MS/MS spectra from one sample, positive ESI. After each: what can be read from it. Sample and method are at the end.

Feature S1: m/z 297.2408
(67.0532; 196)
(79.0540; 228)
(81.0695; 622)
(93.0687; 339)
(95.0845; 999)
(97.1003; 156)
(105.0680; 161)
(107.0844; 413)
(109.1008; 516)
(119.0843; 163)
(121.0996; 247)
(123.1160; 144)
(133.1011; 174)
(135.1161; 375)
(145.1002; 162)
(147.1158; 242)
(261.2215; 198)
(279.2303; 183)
A weak lead: FA 18:2;O, C18H32O3, [M+H]+. (p = 0.55). It comes off at 6.2 min.
Annotated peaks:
  279.2303 = C18H31O2+ (H2O lost)
  261.2215 = C18H29O+ (2 H2O lost)
  147.1158 = C11H15+
  145.1002 = C11H13+
  135.1161 = C10H15+
  133.1011 = C10H13+
  123.1160 = C9H15+
  121.0996 = C9H13+
  119.0843 = C9H11+
  109.1008 = C8H13+
  107.0844 = C8H11+
  105.0680 = C8H9+
  97.1003 = C7H13+
  95.0845 = C7H11+
  93.0687 = C7H9+
  81.0695 = C6H9+
  79.0540 = C6H7+
  67.0532 = C5H7+

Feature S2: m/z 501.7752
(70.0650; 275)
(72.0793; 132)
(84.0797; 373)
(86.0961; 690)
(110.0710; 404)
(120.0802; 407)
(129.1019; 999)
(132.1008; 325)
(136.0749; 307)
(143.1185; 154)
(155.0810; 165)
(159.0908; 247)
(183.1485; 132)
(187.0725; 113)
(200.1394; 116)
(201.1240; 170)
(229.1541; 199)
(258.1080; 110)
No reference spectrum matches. Formula: undetermined. By mass alone: 86.0961 C5H12N+, 84.0797 C5H10N+, 72.0793 C4H10N+, 70.0650 C4H8N+. It comes off at 4.4 min.

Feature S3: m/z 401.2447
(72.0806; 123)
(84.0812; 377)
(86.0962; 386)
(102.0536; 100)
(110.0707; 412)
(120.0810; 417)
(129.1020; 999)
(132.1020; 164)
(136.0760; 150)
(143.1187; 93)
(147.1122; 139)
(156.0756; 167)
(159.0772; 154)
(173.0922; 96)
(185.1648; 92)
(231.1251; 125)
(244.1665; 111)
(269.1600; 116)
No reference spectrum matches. Candidate ion formulas, none certain: C20H37N2O4S+, score 0.11. By mass alone: 102.0536 C4H8NO2+, 86.0962 C5H12N+, 84.0812 C5H10N+, 72.0806 C4H10N+. It comes off at 3.5 min.

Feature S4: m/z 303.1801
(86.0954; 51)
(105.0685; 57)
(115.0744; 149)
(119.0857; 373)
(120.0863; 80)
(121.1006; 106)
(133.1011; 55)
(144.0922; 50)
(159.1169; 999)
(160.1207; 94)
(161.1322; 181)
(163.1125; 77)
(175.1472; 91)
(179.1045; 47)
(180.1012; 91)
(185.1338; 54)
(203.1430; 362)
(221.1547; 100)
Likely formula C15H26O6 ([M+H]+, ion C15H27O6+). (p = 0.70). It comes off at 4.2 min.
Annotated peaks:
  221.1547 = C14H21O2+ (CH6O4 lost)
  203.1430 = C14H19O+
  185.1338 = C14H17+
  175.1472 = C13H19+
  163.1125 = C11H15O+
  161.1322 = C12H17+
  159.1169 = C12H15+
  133.1011 = C10H13+
  121.1006 = C9H13+
  119.0857 = C9H11+
  115.0744 = C6H11O2+
  105.0685 = C8H9+

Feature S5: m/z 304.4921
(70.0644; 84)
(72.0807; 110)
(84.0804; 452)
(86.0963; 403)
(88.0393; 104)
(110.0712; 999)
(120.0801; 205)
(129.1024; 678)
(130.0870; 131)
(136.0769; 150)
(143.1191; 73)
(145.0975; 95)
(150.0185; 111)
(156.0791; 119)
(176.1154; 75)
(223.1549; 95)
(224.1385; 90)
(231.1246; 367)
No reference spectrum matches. Formula: undetermined. By mass alone: 88.0393 C3H6NO2+, 86.0963 C5H12N+, 84.0804 C5H10N+, 72.0807 C4H10N+, 70.0644 C4H8N+. It comes off at 3.5 min.

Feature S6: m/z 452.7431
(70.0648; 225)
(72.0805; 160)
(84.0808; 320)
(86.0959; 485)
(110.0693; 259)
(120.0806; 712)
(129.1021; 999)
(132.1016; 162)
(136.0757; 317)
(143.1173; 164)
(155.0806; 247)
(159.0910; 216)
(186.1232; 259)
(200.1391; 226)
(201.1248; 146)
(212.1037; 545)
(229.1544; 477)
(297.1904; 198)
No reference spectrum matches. Formula: undetermined. By mass alone: 86.0959 C5H12N+, 84.0808 C5H10N+, 72.0805 C4H10N+, 70.0648 C4H8N+. It comes off at 4.1 min.

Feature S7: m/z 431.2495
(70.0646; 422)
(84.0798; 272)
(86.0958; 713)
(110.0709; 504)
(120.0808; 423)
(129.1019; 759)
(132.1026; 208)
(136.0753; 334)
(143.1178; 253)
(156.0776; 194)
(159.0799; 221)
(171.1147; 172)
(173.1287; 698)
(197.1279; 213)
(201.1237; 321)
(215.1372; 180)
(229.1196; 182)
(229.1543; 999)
Likely formula C19H34N4O7 ([M+H]+, ion C19H35N4O7+). This scan alone may not settle the call. (p = 0.82). It comes off at 3.9 min.
Annotated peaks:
  229.1543 = C11H21N2O3+
  215.1372 = C10H19N2O3+
  201.1237 = C9H17N2O3+
  197.1279 = C10H17N2O2+
  173.1287 = C8H17N2O2+
  171.1147 = C13H15+
  159.0799 = C11H11O+
  143.1178 = C7H15N2O+
  136.0753 = C8H10NO+
  132.1026 = C6H14NO2+
  129.1019 = C6H13N2O+
  120.0808 = C8H10N+
  110.0709 = C5H8N3+
  86.0958 = C5H12N+
  84.0798 = C5H10N+
  70.0646 = C4H8N+

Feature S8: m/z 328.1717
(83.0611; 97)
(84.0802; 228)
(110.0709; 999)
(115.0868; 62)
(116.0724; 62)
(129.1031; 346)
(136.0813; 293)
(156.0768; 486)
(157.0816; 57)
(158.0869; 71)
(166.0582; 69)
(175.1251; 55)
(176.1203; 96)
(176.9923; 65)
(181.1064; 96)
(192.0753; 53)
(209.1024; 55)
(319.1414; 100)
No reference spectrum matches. Formula: undetermined. By mass alone: 115.0868 C5H11N2O+, 84.0802 C5H10N+, 83.0611 C4H7N2+. It comes off at 1.0 min.

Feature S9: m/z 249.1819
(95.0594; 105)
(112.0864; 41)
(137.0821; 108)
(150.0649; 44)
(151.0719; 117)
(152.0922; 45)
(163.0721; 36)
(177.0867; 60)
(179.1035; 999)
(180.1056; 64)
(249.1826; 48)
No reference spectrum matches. Formula: undetermined. It comes off at 5.2 min.

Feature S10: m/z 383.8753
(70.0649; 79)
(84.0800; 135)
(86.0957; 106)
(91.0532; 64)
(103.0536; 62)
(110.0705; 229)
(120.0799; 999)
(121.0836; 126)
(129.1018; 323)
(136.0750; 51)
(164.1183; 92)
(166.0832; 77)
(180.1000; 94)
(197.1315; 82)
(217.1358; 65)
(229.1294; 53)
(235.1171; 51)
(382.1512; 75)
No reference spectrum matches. Formula: undetermined. By mass alone: 86.0957 C5H12N+, 84.0800 C5H10N+, 70.0649 C4H8N+. It comes off at 4.6 min.

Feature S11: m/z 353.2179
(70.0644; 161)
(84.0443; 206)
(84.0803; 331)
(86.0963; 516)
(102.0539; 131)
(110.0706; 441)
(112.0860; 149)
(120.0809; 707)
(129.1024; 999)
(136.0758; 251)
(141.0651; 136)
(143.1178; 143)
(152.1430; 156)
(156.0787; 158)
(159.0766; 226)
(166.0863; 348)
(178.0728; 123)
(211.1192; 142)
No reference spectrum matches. Formula: undetermined. By mass alone: 102.0539 C4H8NO2+, 86.0963 C5H12N+, 84.0803 C5H10N+, 70.0644 C4H8N+. It comes off at 3.5 min.

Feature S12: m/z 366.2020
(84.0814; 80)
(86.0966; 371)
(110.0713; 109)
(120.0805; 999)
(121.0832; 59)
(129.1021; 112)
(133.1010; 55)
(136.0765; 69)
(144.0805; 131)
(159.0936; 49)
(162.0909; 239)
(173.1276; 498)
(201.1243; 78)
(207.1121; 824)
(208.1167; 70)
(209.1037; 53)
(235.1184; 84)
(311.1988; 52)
Best ion formula, uncertain: C18H28N3O5+. This scan alone may not settle the call. (p = 0.80). It comes off at 4.2 min.
Annotated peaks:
  311.1988 = C16H27N2O4+ (C2HNO lost)
  207.1121 = C11H15N2O2+
  173.1276 = C8H17N2O2+
  162.0909 = C10H12NO+
  144.0805 = C10H10N+
  136.0765 = C8H10NO+
  133.1010 = C10H13+
  129.1021 = C6H13N2O+
  120.0805 = C8H10N+
  110.0713 = C5H8N3+
  86.0966 = C5H12N+
  84.0814 = C5H10N+
Chance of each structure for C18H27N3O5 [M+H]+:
  Ser-Phe-Leu, CC(C)CC(NC(=O)C(Cc1ccccc1)NC(=O)C(N)CO)C(=O)O (11%)
  Ser-Phe-Ile, CCC(C)C(NC(=O)C(Cc1ccccc1)NC(=O)C(N)CO)C(=O)O (9%)
  Phe-Ser-Leu, CC(C)CC(NC(=O)C(CO)NC(=O)C(N)Cc1ccccc1)C(=O)O (7%)
  Leu-Ser-Phe, CC(C)CC(N)C(=O)NC(CO)C(=O)NC(Cc1ccccc1)C(=O)O (6%)
  Phe-Ser-Ile, CCC(C)C(NC(=O)C(CO)NC(=O)C(N)Cc1ccccc1)C(=O)O (5%)
  none of these (62%)

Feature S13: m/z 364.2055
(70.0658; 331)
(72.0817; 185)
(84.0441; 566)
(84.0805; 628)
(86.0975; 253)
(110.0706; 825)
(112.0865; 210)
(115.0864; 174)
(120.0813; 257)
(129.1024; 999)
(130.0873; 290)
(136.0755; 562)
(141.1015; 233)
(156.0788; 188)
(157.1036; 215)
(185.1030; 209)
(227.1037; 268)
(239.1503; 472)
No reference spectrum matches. Candidate ion formulas, none certain: C15H30N3O7+, score 0.11. By mass alone: 130.0873 C6H12NO2+, 115.0864 C5H11N2O+, 86.0975 C5H12N+, 84.0805 C5H10N+, 72.0817 C4H10N+, 70.0658 C4H8N+. It comes off at 3.3 min.

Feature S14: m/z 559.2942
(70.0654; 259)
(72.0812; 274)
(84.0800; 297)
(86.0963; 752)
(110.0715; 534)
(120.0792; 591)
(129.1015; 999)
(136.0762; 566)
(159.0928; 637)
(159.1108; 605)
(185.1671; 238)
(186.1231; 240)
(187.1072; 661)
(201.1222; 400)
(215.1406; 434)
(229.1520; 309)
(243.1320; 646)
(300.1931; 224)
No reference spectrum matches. Formula: undetermined. By mass alone: 86.0963 C5H12N+, 84.0800 C5H10N+, 72.0812 C4H10N+, 70.0654 C4H8N+. It comes off at 4.4 min.

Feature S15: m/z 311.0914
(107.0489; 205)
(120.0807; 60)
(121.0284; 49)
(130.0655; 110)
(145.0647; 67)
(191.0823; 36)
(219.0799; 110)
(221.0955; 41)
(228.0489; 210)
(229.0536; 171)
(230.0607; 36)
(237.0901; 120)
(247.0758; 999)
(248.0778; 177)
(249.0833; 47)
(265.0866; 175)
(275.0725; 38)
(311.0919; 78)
Likely formula C18H14O5 ([M+H]+, ion C18H15O5+). (p = 0.83). It comes off at 4.3 min.
Annotated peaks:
  311.0919 = C18H15O5+ (precursor)
  265.0866 = C17H13O3+ (CH2O2 lost)
  247.0758 = C17H11O2+ (CH2O2 + H2O lost)
  237.0901 = C16H13O2+ (C2H2O3 lost)
  221.0955 = C16H13O+ (C2H2O4 lost)
  219.0799 = C16H11O+ (C2H4O4 lost)
  145.0647 = C10H9O+
  121.0284 = C7H5O2+
  107.0489 = C7H7O+

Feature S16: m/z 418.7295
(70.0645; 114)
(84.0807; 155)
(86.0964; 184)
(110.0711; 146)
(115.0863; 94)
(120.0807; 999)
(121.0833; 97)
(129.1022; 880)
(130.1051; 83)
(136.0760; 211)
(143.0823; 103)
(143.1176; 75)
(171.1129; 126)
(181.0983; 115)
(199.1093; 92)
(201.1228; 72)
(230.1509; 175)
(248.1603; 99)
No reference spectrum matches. Formula: undetermined. By mass alone: 115.0863 C5H11N2O+, 86.0964 C5H12N+, 84.0807 C5H10N+, 70.0645 C4H8N+. It comes off at 3.6 min.

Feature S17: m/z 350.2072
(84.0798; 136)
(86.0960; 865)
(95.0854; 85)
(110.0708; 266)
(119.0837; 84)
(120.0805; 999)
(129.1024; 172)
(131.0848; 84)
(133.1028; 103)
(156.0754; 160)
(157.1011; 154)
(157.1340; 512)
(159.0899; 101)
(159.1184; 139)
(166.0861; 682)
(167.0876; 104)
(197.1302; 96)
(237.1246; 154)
Likely formula C18H27N3O4 ([M+H]+, ion C18H28N3O4+). (p = 0.87). It comes off at 4.1 min.
Annotated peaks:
  197.1302 = C15H17+
  166.0861 = C9H12NO2+
  159.0899 = C10H11N2+
  157.1340 = C8H17N2O+
  157.1011 = C12H13+
  156.0754 = C6H10N3O2+
  131.0848 = C10H11+
  129.1024 = C6H13N2O+
  120.0805 = C8H10N+
  119.0837 = C9H11+
  110.0708 = C5H8N3+
  95.0854 = C7H11+
  86.0960 = C5H12N+
  84.0798 = C5H10N+

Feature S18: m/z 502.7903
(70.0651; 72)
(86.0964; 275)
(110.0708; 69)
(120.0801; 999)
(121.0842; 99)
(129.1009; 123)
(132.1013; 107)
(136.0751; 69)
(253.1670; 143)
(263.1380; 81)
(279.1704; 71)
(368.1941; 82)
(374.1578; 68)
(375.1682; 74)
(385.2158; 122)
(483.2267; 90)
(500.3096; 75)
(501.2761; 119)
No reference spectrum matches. Formula: undetermined. By mass alone: 86.0964 C5H12N+, 70.0651 C4H8N+. It comes off at 4.8 min.

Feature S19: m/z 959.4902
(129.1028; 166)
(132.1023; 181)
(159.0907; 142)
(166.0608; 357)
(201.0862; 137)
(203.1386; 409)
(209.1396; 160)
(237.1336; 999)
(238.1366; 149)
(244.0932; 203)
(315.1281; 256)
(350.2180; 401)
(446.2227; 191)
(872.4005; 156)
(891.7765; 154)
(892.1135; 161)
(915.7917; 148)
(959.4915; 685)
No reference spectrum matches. Formula: undetermined. It comes off at 4.6 min.

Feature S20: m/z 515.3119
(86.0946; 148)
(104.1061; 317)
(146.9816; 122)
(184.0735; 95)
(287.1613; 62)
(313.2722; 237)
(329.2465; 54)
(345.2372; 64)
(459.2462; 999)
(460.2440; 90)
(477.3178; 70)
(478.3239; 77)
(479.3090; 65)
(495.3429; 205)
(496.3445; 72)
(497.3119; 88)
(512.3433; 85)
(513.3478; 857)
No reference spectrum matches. Formula: undetermined. Losses from the precursor: C4H8 to 459.2462. By mass alone: 104.1061 C5H14NO+, 86.0946 C5H12N+. It comes off at 7.1 min.

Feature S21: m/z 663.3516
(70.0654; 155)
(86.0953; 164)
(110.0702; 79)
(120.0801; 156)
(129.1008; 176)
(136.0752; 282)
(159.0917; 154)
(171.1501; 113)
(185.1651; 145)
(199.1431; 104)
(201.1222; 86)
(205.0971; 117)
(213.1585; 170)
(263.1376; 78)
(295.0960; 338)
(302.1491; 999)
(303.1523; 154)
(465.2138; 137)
Best ion formula, uncertain: C35H47N6O7+. This scan alone may not settle the call. (p = 0.61). It comes off at 4.5 min.
Annotated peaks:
  465.2138 = C25H29N4O5+
  263.1376 = C14H19N2O3+
  213.1585 = C11H21N2O2+
  205.0971 = C11H13N2O2+
  201.1222 = C9H17N2O3+
  199.1431 = C10H19N2O2+
  185.1651 = C10H21N2O+
  171.1501 = C9H19N2O+
  159.0917 = C10H11N2+
  136.0752 = C8H10NO+
  129.1008 = C6H13N2O+
  120.0801 = C8H10N+
  110.0702 = C5H8N3+
  86.0953 = C5H12N+
  70.0654 = C4H8N+
Chance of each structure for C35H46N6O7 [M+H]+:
  Tynorphin, CC(C)C(N)C(=O)NC(C(=O)NC(Cc1ccc(O)cc1)C(=O)N1CCCC1C(=O)NC(Cc1c[nH]c2ccccc12)C(=O)O)C(C)C (40%)
  none of these (60%)

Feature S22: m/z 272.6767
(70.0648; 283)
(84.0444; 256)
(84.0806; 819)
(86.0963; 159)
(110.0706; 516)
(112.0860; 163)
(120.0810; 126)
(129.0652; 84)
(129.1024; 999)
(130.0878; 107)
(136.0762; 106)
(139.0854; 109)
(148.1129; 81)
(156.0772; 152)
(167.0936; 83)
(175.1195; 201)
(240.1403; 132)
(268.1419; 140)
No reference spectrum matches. Formula: undetermined. By mass alone: 70.0648 C4H8N+. It comes off at 3.2 min.

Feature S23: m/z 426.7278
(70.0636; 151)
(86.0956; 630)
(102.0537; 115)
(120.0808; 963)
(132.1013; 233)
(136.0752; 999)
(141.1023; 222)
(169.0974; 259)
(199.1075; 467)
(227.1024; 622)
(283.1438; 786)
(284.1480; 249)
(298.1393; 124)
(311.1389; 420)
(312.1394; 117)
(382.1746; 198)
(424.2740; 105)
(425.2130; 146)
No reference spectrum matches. Formula: undetermined. By mass alone: 102.0537 C4H8NO2+, 86.0956 C5H12N+, 70.0636 C4H8N+. It comes off at 4.8 min.

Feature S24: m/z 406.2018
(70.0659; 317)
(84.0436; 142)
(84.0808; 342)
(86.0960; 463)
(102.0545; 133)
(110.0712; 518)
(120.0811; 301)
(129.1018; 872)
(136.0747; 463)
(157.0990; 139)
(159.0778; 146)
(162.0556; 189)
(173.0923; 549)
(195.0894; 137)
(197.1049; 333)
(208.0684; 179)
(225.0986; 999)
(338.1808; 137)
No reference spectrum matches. Formula: undetermined. By mass alone: 102.0545 C4H8NO2+, 86.0960 C5H12N+, 84.0808 C5H10N+, 70.0659 C4H8N+. It comes off at 3.6 min.

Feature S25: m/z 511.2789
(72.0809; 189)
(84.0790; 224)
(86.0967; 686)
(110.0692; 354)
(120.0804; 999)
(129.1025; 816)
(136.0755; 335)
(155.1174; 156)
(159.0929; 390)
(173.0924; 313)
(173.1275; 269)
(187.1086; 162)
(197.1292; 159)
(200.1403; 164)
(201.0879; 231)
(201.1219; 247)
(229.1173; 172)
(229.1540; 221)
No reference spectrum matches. Formula: undetermined. By mass alone: 86.0967 C5H12N+, 84.0790 C5H10N+, 72.0809 C4H10N+. It comes off at 4.4 min.

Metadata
Source: Rattus norvegicus
Acquired on: impact
Sample metadata: material: cecal content; method: C18 reversed-phase UHPLC, positive mode, Bruker maXis Impact
MassIVE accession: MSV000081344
